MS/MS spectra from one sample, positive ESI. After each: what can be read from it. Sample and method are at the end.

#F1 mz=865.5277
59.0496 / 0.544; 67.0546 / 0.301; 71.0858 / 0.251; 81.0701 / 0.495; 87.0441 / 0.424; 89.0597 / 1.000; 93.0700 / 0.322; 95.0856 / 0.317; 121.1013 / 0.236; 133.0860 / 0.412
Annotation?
Fragments with one fitting formula: 121.1013 C9H13+, 95.0856 C7H11+, 93.0700 C7H9+, 89.0597 C4H9O2+, 87.0441 C4H7O2+, 81.0701 C6H9+, 71.0858 C5H11+, 67.0546 C5H7+, 59.0496 C3H7O+. Often a marker: 89.0597 (polyethylene glycol unit); isomers are possible. Retention 8.7 min.

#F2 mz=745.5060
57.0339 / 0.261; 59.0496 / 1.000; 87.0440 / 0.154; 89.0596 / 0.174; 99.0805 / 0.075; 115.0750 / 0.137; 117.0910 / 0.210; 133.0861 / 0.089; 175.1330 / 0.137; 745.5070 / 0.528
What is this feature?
Ion C38H74NaO12+, likely [M+Na]+ of C38H74O12; structure open. Another ion of the same compound would help confirm this. Estimated probability 0.90. Retention 8.6 min.
Fragment ions: 57.0339: C3H5O+; 59.0496: C3H7O+; 87.0440: C4H7O2+; 89.0596: C4H9O2+; 99.0805: C6H11O+; 115.0750: C6H11O2+; 117.0910: C6H13O2+; 175.1330: C9H19O3+; 745.5070: precursor

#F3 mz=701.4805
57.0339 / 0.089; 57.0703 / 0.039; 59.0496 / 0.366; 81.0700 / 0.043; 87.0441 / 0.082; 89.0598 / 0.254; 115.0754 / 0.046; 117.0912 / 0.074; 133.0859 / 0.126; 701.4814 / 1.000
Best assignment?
Best ion formula, uncertain: C36H70NaO11+. Another ion of the same compound would help confirm this. Estimated probability 0.64. Retention 8.7 min.
Fragment ions: 57.0339: C3H5O+; 57.0703: C4H9+; 59.0496: C3H7O+; 81.0700: C6H9+; 87.0441: C4H7O2+; 89.0598: C4H9O2+; 115.0754: C6H11O2+; 117.0912: C6H13O2+; 701.4814: precursor

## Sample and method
Species: Homo sapiens
Instrument: Q Exactive
Study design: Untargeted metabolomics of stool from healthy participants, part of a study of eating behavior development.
Method: C18 RP-UHPLC, Q Exactive, positive mode
Material: stool
Extract: ethanol-water (9:1)
Clinical group: healthy
Project: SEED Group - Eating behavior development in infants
Tags: Metabolomics
